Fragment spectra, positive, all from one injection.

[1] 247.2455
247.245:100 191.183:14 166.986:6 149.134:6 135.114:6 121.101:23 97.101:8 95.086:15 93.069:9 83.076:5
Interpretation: Ion formula probably C18H31+. May be an in-source fragment. Elutes at 9.9 min.
Peak assignments: 93.069 C7H9+; 95.086 C7H11+; 97.101 C7H13+; 121.101 C9H13+; 149.134 C11H17+ loss of C7H14; 247.245 C18H31+ precursor

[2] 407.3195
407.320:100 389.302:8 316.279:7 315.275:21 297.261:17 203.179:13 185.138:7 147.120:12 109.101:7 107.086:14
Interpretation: Ion formula probably C25H43O4+. Elutes at 9.9 min.

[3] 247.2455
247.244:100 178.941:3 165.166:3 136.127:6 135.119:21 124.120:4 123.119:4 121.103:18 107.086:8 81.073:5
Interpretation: Ion formula probably C18H31+. A better scan would help confirm this. Elutes at 9.9 min.
Peak assignments: 107.086 C8H11+; 121.103 C9H13+; 123.119 C9H15+; 135.119 C10H15+; 165.166 C12H21+ loss of C6H10; 247.244 C18H31+ precursor

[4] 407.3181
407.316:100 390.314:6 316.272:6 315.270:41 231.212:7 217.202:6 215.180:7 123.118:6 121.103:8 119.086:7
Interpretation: Tentatively the lipid MG 22:4 (C25H42O4, [M+H]+). Elutes at 9.9 min.
Peak assignments: 119.086 C9H11+; 121.103 C9H13+; 123.118 C9H15+; 215.180 C16H23+; 231.212 C17H27+; 315.270 C22H35O+ loss of C3H8O3; 407.316 C25H43O4+ precursor

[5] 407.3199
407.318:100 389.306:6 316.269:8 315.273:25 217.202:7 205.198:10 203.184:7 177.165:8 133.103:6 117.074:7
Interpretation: Ion formula probably C25H43O4+. A better scan would help confirm this. Elutes at 9.9 min.

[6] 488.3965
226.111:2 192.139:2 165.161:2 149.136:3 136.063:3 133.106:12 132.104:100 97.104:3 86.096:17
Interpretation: Ion formula probably C27H54NO6+. Elutes at 9.9 min.
Peak assignments: 86.096 C5H12N+; 132.104 C6H14NO2+

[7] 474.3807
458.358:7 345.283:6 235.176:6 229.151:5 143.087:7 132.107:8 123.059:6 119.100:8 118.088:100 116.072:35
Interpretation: Ion formula probably C26H52NO6+. Elutes at 10.0 min.
Peak assignments: 116.072 C5H10NO2+; 118.088 C5H12NO2+; 143.087 C11H11+; 345.283 C23H37O2+

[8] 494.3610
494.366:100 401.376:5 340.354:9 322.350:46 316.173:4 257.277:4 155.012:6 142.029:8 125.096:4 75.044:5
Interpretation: [M+H]+ of LPE O-20:1, C25H52NO6P. A better scan would help confirm this. Elutes at 10.0 min.
Peak assignments: 75.044 C3H7O2+; 125.096 C8H13O+; 155.012 C3H8O5P+; 322.350 C22H44N+; 494.366 C25H53NO6P+ precursor

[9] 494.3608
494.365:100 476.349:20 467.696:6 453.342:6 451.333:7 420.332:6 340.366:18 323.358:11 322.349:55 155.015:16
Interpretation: Tentatively the lipid LPE O-20:1 (C25H52NO6P, [M+H]+). Elutes at 10.0 min.
Peak assignments: 322.349 C22H44N+; 476.349 C25H51NO5P+ loss of H2O; 494.365 C25H53NO6P+ precursor

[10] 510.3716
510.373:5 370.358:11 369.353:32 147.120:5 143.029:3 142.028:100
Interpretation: Likely CC(C)CCCC(C)C1CCC2C3CC=C4CC(OP(=O)(O)OCCN)CCC4(C)C3CCC12C or a close isomer (C29H52NO4P, [M+H]+). Class: Steroids and steroid derivatives. Elutes at 10.0 min.
Peak assignments: 142.028 C2H9NO4P+; 369.353 C27H45+; 510.373 C29H53NO4P+ precursor
Chance of each structure for C29H52NO4P [M+H]+: CC(C)CCCC(C)C1CCC2C3CC=C4CC(OP(=O)(O)OCCN)CCC4(C)C3CCC12C 0.36; other 0.64

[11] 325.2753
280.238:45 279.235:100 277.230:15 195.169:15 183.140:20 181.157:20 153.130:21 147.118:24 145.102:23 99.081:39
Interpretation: Ion formula probably C20H37O3+. Elutes at 10.0 min.
Peak assignments: 99.081 C6H11O+; 145.102 C11H13+; 147.118 C11H15+; 153.130 C10H17O+; 183.140 C11H19O2+; 279.235 C18H31O2+ loss of C2H6O

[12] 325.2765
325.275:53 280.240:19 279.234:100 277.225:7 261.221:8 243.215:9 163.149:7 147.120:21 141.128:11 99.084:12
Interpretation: Tentatively the lipid FA 18:2;O ethyl ester (C20H36O3, [M+H]+). Elutes at 10.0 min.
Peak assignments: 141.128 C9H17O+; 163.149 C12H19+; 261.221 C18H29O+ loss of C2H8O2; 279.234 C18H31O2+ loss of C2H6O; 325.275 C20H37O3+ precursor

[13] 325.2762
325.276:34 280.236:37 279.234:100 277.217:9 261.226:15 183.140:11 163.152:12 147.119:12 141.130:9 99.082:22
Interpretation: Tentatively the lipid FA 18:2;O ethyl ester (C20H36O3, [M+H]+). Elutes at 10.1 min.
Peak assignments: 99.082 C6H11O+; 141.130 C9H17O+; 147.119 C11H15+; 183.140 C11H19O2+; 261.226 C18H29O+ loss of C2H8O2; 277.217 C18H29O2+ loss of C2H8O; 279.234 C18H31O2+ loss of C2H6O; 325.276 C20H37O3+ precursor

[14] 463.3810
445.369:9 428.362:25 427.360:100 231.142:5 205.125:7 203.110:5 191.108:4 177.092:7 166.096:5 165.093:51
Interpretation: [M+H]+ of C29H50O4; a weak lead is Cc1c(C)c2c(c(C)c1O)CCC(C)(CCCC(C)CCCC(C)(O)CCCC(C)(C)O)O2 or something close to it. Elutes at 10.1 min.
Peak assignments: 165.093 C10H13O2+; 177.092 C11H13O2+; 191.108 C12H15O2+; 203.110 C13H15O2+; 205.125 C13H17O2+; 427.360 C29H47O2+ loss of 2 H2O; 445.369 C29H49O3+ loss of H2O
Chance of each structure for C29H50O4 [M+H]+: Cc1c(C)c2c(c(C)c1O)CCC(C)(CCCC(C)CCCC(C)(O)CCCC(C)(C)O)O2 0.37; CC1=C(C)C(=O)C(CCC(C)(O)CCCC(C)CCCC(C)CCCC(C)(C)O)=C(C)C1=O 0.10; Cc1c(C)c2c(c(C)c1O)CCC(C)(CCCC(C)CC(O)CC(C)CCCC(C)(C)O)O2 0.09; Cc1c(C)c2c(c(C)c1O)CC(O)C(C)(CCCC(C)CCCC(C)CCCC(C)CO)O2 (in silico) 0.04; other 0.40

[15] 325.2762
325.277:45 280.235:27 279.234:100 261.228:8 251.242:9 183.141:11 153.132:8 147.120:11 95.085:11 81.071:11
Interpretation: Tentatively the lipid FA 18:2;O ethyl ester (C20H36O3, [M+H]+). Elutes at 10.1 min.
Peak assignments: 81.071 C6H9+; 95.085 C7H11+; 183.141 C11H19O2+; 279.234 C18H31O2+ loss of C2H6O; 325.277 C20H37O3+ precursor

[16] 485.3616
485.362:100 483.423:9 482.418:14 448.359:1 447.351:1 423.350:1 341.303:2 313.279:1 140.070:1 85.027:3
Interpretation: Ion formula probably C29H50NaO4+. This ion alone may not settle the call. Elutes at 10.1 min.

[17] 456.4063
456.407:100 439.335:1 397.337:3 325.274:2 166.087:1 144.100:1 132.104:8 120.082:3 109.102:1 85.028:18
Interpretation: Ion formula probably C27H54NO4+. Class: Fatty Acyls. Elutes at 10.1 min.
Peak assignments: 85.028 C4H5O2+; 109.102 C8H13+; 120.082 C8H10N+; 132.104 C6H14NO2+; 166.087 C9H12NO2+; 325.274 C20H37O3+; 397.337 C24H45O4+ loss of C3H9N; 456.407 C27H54NO4+ precursor

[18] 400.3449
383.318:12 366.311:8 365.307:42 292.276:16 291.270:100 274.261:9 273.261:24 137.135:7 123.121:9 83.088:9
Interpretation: Likely the lipid MG 20:2 (C23H42O4, [M+NH4]+). Elutes at 10.2 min.
Peak assignments: 137.135 C10H17+; 273.261 C20H33+; 291.270 C20H35O+; 365.307 C23H41O3+ loss of H2O + NH3; 383.318 C23H43O4+ loss of NH3

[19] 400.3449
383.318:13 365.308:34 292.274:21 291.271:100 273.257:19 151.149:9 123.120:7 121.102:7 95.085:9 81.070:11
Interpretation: Likely formula C23H42O4 ([M+NH4]+, ion C23H46NO4+). Elutes at 10.2 min.
Peak assignments: 81.070 C6H9+; 95.085 C7H11+; 121.102 C9H13+; 151.149 C11H19+; 291.271 C20H35O+; 365.308 C23H41O3+ loss of H2O + NH3; 383.318 C23H43O4+ loss of NH3

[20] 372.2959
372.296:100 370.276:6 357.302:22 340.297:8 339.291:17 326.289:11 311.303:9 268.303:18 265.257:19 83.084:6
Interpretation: Ion formula C21H42NO2S+; adduct and structure open. A better scan would help confirm this. Elutes at 10.2 min.

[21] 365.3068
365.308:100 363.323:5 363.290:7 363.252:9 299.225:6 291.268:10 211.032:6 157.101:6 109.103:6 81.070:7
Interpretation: Ion formula probably C23H41O3+. Elutes at 10.2 min.

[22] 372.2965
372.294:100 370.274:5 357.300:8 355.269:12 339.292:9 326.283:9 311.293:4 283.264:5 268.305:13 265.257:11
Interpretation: Ion formula C21H42NO2S+; adduct and structure open. A better scan would help confirm this. Elutes at 10.2 min.

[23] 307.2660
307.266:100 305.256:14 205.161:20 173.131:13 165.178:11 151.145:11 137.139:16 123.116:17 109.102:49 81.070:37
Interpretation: Ion formula probably C20H35O2+. Elutes at 10.2 min.

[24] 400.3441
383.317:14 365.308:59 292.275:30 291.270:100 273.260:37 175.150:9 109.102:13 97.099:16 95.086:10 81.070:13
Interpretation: Likely formula C23H42O4 ([M+NH4]+, ion C23H46NO4+). Elutes at 10.2 min.
Peak assignments: 81.070 C6H9+; 95.086 C7H11+; 109.102 C8H13+; 175.150 C13H19+; 273.260 C20H33+; 291.270 C20H35O+; 365.308 C23H41O3+ loss of H2O + NH3; 383.317 C23H43O4+ loss of NH3

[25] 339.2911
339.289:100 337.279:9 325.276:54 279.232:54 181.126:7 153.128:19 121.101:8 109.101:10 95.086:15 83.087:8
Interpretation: Ion formula probably C21H39O3+. Elutes at 10.2 min.
Peak assignments: 83.087 C6H11+; 95.086 C7H11+; 109.101 C8H13+; 121.101 C9H13+; 153.128 C10H17O+; 279.232 C18H31O2+ loss of C3H8O; 325.276 C20H37O3+ loss of CH2; 339.289 C21H39O3+ precursor

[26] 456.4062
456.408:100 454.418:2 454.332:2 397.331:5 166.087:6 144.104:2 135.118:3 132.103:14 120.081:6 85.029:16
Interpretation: Ion formula probably C27H54NO4+. Class: Fatty Acyls. Elutes at 10.2 min.
Peak assignments: 85.029 C4H5O2+; 120.081 C8H10N+; 132.103 C6H14NO2+; 135.118 C10H15+; 144.104 C7H14NO2+; 166.087 C9H12NO2+; 397.331 C24H45O4+ loss of C3H9N; 456.408 C27H54NO4+ precursor

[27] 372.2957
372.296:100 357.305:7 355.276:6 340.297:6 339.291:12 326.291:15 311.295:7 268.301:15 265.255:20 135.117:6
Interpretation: Ion formula C21H42NO2S+; adduct and structure open. A better scan would help confirm this. Elutes at 10.2 min.

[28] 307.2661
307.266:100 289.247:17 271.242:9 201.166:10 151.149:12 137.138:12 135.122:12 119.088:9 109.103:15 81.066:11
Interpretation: Ion formula probably C20H35O2+. Elutes at 10.2 min.

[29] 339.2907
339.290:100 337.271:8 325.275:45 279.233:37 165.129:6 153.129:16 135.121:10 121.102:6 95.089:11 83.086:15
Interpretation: Ion formula probably C21H39O3+. Elutes at 10.2 min.
Peak assignments: 83.086 C6H11+; 121.102 C9H13+; 153.129 C10H17O+; 165.129 C11H17O+; 279.233 C18H31O2+ loss of C3H8O; 325.275 C20H37O3+ loss of CH2; 339.290 C21H39O3+ precursor

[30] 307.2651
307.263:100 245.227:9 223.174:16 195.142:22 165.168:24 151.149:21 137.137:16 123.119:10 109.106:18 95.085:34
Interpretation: Small ions: 123.119 C9H15+. Elutes at 10.2 min.

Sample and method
Species: Mus musculus
MS platform: maXis
Preparation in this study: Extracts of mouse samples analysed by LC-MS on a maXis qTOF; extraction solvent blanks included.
Genotype: Cd8a knockout
Model: MUP-uPA
Data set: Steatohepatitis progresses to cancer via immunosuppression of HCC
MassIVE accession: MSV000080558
